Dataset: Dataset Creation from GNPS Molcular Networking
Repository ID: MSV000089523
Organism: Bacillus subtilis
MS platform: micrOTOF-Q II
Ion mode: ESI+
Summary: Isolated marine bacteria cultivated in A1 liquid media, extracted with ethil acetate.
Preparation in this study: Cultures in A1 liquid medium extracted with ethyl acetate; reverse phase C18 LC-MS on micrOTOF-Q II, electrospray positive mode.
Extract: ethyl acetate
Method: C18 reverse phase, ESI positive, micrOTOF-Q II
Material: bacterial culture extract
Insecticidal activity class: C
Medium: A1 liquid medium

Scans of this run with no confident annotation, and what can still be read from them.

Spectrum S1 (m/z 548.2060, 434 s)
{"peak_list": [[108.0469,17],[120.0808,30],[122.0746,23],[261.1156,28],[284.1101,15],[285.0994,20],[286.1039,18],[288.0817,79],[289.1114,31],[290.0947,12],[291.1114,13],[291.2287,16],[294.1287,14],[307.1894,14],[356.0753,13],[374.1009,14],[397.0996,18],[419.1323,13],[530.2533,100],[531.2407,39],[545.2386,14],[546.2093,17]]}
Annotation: Small ions: 120.0808 C8H10N+. No confident formula. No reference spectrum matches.

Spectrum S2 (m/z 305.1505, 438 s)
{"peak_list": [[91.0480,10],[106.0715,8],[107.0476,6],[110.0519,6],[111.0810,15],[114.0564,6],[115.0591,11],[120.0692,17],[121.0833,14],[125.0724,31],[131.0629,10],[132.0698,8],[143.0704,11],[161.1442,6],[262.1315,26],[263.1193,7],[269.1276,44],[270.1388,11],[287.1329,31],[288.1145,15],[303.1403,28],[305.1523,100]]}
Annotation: Precursor loses 2 H2O to 269.1276. No confident formula. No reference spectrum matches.

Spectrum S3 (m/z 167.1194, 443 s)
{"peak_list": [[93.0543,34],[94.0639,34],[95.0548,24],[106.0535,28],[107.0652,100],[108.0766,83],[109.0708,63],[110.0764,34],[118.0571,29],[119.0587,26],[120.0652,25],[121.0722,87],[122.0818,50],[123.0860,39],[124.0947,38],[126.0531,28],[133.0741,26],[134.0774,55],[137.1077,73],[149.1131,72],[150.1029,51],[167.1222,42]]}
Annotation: Best ion formula, uncertain: C9H15N2O+. This scan alone may not settle the call. Much of the strong signal is not assigned to this ion.

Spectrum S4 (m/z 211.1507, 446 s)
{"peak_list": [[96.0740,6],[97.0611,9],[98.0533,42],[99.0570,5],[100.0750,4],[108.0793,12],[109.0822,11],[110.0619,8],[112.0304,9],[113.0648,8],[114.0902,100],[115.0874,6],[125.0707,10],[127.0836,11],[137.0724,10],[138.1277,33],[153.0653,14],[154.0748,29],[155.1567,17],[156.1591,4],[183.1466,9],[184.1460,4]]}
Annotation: No confident formula. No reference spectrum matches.

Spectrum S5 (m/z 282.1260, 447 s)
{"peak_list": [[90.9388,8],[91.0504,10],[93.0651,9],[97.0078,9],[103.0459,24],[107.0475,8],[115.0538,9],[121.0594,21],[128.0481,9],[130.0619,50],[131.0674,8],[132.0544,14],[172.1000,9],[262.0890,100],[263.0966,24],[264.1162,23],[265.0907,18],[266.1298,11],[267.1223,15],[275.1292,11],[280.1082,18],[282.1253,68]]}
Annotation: Best ion formula, uncertain: C16H16N3O2+. Another ion of the same compound would help confirm this.

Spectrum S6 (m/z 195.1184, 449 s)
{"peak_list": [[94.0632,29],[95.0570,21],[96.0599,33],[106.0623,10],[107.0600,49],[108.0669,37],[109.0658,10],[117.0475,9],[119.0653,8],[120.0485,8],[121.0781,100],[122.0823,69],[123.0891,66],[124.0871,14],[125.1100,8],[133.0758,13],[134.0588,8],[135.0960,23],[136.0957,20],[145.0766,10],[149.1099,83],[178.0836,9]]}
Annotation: Precursor loses C2H4O2 to 135.0960. Small ions: 136.0957 C5H14NO3+. No confident formula. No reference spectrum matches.

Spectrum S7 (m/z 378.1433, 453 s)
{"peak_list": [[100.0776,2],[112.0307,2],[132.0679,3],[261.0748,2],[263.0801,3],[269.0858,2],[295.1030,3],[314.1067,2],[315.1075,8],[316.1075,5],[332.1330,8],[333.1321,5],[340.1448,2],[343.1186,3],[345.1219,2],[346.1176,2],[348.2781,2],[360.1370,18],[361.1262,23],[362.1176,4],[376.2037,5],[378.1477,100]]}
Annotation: Precursor loses CH2O2 to 332.1330. No confident formula. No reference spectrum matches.

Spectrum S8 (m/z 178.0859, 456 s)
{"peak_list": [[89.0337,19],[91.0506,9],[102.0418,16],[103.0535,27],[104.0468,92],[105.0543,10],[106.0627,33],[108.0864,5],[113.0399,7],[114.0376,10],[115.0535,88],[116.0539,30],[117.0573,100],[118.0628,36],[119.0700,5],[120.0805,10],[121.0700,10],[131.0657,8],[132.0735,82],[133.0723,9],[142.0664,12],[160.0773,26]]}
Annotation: Likely formula C10H11NO2 ([M+H]+, ion C10H12NO2+).
